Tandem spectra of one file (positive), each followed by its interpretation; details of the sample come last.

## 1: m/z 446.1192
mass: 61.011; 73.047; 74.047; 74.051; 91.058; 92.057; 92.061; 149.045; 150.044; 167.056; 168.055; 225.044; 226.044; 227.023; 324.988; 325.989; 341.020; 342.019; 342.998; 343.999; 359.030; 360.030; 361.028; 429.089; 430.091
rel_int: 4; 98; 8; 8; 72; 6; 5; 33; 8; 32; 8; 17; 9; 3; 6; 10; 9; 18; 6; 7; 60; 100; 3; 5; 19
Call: Reads as siloxane background ion. Eluted at 1.7 min. CE 35.

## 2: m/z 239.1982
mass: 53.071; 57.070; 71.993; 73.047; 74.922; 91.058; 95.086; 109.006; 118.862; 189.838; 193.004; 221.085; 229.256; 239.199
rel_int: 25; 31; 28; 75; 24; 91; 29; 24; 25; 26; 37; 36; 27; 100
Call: Reads as siloxane background ion. A better scan would help confirm this. Eluted at 1.7 min. CE 35.

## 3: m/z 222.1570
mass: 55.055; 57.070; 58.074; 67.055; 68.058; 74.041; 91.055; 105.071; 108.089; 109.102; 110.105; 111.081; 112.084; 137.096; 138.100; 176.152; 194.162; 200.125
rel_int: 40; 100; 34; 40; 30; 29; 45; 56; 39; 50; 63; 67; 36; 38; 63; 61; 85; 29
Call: Ion formula C14H21O2+; adduct and structure open. What was isolated is the M+1 isotope of that ion. Eluted at 1.8 min. CE 35.

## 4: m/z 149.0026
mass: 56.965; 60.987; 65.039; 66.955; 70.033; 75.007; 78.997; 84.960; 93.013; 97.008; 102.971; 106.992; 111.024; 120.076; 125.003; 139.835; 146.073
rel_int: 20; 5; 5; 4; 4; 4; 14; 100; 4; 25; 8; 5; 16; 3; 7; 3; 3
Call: Reads as calcium adduct ion (CaC5H5N2O+). The spectrum may be mixed. Eluted at 1.8 min. CE 35.

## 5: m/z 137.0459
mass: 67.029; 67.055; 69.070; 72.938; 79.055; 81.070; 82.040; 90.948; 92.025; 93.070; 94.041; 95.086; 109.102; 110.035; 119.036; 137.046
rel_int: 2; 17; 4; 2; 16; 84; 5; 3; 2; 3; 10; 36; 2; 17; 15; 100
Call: C5H5N4O+; most likely C5H4N4O as [M+H]+. No structure assigned. Much of the strong signal is not assigned to this ion. Eluted at 1.8 min. CE 35.

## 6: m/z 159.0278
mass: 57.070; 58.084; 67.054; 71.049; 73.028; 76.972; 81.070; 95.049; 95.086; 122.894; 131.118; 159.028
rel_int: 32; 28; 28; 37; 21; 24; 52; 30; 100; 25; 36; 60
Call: Ion formula C5H4N4NaO+; adduct and structure open. This ion alone may not settle the call. Much of the strong signal is not assigned to this ion. Eluted at 1.8 min. CE 35.

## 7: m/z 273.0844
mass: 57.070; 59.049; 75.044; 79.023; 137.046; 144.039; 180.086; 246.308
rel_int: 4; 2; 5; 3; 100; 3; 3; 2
ion: -; -; -; -; C5H5N4O+; -; -; -
Call: [2M+H]+ of C5H4N4O, probably Hypoxanthine, Oc1ncnc2nc[nH]c12. This ion alone may not settle the call. Eluted at 1.8 min. CE 35.

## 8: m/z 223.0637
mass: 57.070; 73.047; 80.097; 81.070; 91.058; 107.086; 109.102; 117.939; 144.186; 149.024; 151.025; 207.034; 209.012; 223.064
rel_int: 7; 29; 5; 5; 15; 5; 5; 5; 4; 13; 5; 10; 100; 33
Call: Reads as metal adduct ion. Eluted at 1.8 min. CE 35.

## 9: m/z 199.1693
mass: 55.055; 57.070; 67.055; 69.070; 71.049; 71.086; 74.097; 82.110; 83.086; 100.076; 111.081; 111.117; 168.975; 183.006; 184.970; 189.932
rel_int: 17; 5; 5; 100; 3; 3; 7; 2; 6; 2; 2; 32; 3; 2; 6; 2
ion: C4H7+; C4H9+; C5H7+; C5H9+; -; -; -; -; C6H11+; -; -; C8H15+ (C4H8O2 lost); -; -; -; -
Call: C12H23O2+; most likely C12H22O2 as [M+H]+. No structure assigned. Eluted at 1.8 min. CE 35.

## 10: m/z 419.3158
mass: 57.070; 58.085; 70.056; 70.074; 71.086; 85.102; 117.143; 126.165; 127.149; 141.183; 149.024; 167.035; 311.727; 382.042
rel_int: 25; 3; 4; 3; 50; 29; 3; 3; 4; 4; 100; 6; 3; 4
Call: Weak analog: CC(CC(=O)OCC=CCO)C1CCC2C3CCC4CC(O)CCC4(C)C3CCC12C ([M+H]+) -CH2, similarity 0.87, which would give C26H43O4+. Tentative formulas, best first: C26H43O4+ (68% of fragment height). Top candidate: [M+H]+ of C26H42O4. Under C26H43O4+: assigned ions: 167.035 C8H7O4+, 149.024 C8H5O3+, 127.149 C9H19+, 85.102 C6H13+, 71.086 C5H11+, 57.070 C4H9+. Eluted at 1.8 min. CE 35.

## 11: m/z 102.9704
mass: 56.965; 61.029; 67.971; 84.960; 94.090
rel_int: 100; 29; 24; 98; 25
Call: Reads as inorganic or metal-containing ion. A better scan would help confirm this. Eluted at 1.8 min. CE 35.

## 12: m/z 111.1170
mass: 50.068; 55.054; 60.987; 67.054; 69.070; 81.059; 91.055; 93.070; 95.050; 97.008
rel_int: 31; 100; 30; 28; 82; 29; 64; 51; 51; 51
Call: Ion formula C8H15+; adduct and structure open. Eluted at 1.8 min. CE 35.

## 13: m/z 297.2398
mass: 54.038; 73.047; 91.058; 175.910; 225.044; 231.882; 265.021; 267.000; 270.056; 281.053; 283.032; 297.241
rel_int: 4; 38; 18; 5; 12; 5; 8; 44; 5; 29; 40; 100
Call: Ion formula C16H34NaO3+; adduct and structure open. This ion alone may not settle the call. Much of the strong signal is not assigned to this ion. The spectrum may be mixed. Eluted at 1.8 min. CE 35.

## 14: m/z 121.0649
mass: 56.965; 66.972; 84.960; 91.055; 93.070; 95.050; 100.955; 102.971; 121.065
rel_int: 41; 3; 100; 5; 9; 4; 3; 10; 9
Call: Ion formula C8H9O+; adduct and structure open. Possibly formed in the source. Much of the strong signal is not assigned to this ion. The spectrum may be mixed. Eluted at 1.8 min. CE 35.

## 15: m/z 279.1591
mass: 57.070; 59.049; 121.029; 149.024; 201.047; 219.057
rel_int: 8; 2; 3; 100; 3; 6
ion: C4H9+; -; -; C8H5O3+; -; -
Call: [M+H]+ of C16H22O4; probably Dibutyl phthalate, CCCCOC(=O)c1ccccc1C(=O)OCCCC or a near isomer. Eluted at 1.8 min. CE 35.
Structure candidates for C16H22O4 [M+H]+, most likely first: Dibutyl phthalate, CCCCOC(=O)c1ccccc1C(=O)OCCCC, p=0.82; Diisobutyl phthalate, CC(C)COC(=O)c1ccccc1C(=O)OCC(C)C, p=0.06; other, p=0.12

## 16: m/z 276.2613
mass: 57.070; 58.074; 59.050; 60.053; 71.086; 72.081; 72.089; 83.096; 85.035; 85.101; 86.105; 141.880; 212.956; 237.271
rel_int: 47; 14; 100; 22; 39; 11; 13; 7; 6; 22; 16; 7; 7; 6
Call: C16H35O3+; most likely C16H34O3 as [M+H]+. No structure assigned. What was isolated is the M+1 isotope of that ion. Eluted at 1.8 min. CE 35.

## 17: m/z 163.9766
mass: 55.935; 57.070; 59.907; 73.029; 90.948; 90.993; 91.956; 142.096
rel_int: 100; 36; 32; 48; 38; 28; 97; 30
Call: Reads as inorganic or metal-containing ion. Eluted at 1.8 min. CE 35.

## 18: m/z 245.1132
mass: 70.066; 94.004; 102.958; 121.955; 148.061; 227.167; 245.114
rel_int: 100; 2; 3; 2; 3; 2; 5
ion: C4H8N+; -; -; -; -; -; precursor
Call: Ion formula probably C10H17N2O5+. Eluted at 1.8 min. CE 35.
Structure candidates for C10H16N2O5 [M+H]+, most likely first: Prolylglutamic acid, O=C(O)CCC(NC(=O)C1CCCN1)C(=O)O, p=0.43; other, p=0.57

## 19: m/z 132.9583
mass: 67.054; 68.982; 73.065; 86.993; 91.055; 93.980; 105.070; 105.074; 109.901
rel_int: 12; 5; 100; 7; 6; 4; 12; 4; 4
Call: Unassigned. The spectrum may be mixed. Eluted at 1.8 min. CE 35.

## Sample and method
Organism: Vibrio cholerae
Mass spectrometer: Thermo Fusion Orbitrap
Strain: N16961 background
Material: bacterial cells
Method: rp pos
Data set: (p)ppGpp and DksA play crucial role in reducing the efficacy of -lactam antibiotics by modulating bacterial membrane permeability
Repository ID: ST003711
